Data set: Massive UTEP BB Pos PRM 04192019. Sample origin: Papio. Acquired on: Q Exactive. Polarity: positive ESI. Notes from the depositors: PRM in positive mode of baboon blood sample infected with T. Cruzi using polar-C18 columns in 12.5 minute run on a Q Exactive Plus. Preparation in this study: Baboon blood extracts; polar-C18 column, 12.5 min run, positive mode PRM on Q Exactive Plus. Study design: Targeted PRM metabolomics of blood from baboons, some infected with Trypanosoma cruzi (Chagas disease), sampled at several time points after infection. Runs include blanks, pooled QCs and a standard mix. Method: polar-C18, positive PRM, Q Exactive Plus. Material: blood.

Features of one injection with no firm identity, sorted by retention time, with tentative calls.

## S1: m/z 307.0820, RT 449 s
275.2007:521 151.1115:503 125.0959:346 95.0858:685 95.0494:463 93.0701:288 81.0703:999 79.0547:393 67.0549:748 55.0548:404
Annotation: By mass alone: 95.0858 C7H11+, 93.0701 C7H9+, 81.0703 C6H9+, 79.0547 C6H7+, 67.0549 C5H7+, 55.0548 C4H7+. Tentative formulas, best first: C15H15O7+ 0.45. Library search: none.

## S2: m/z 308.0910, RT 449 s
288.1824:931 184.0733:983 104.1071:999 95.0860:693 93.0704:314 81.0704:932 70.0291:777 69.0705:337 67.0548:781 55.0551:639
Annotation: Tentative formulas, best first: C18H14NO4+ 0.60; C10H18N3O6S+ 0.13. If C18H14NO4+: fragments: 70.0291 C3H4NO+, 67.0548 C5H7+, 55.0551 C4H7+. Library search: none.

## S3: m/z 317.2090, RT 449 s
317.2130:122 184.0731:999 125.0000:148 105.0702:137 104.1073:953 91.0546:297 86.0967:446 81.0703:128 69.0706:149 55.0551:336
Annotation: By mass alone: 105.0702 C8H9+, 104.1073 C5H14NO+, 91.0546 C7H7+, 86.0967 C5H12N+, 81.0703 C6H9+, 69.0706 C5H9+, 55.0551 C4H7+. Formula: undetermined. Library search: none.

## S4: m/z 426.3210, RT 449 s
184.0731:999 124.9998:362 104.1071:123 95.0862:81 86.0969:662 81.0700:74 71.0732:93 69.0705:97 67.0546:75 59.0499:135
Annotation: By mass alone: 104.1071 C5H14NO+, 95.0862 C7H11+, 86.0969 C5H12N+, 81.0700 C6H9+, 69.0705 C5H9+, 67.0546 C5H7+, 59.0499 C3H7O+. Formula: undetermined. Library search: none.

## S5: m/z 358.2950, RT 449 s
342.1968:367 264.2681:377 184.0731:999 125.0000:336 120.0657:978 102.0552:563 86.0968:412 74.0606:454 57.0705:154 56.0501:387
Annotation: By mass alone: 120.0657 C4H10NO3+, 102.0552 C4H8NO2+, 86.0968 C5H12N+, 74.0606 C3H8NO+, 57.0705 C4H9+, 56.0501 C3H6N+. Formula: undetermined. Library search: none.

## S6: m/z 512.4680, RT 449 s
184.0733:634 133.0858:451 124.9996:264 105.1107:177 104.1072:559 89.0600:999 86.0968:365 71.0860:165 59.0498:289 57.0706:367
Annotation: By mass alone: 104.1072 C5H14NO+, 89.0600 C4H9O2+, 86.0968 C5H12N+, 71.0860 C5H11+, 59.0498 C3H7O+, 57.0706 C4H9+. Formula: undetermined. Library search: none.

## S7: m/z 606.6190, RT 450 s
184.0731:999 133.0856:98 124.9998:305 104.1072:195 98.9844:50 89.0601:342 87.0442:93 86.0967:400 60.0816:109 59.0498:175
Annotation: By mass alone: 104.1072 C5H14NO+, 89.0601 C4H9O2+, 87.0442 C4H7O2+, 86.0967 C5H12N+, 60.0816 C3H10N+, 59.0498 C3H7O+. Formula: undetermined. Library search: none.

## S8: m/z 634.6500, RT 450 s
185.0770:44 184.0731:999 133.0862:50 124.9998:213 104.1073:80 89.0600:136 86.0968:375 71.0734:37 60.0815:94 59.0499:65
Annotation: By mass alone: 104.1073 C5H14NO+, 89.0600 C4H9O2+, 86.0968 C5H12N+, 60.0815 C3H10N+, 59.0499 C3H7O+. Formula: undetermined. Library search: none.
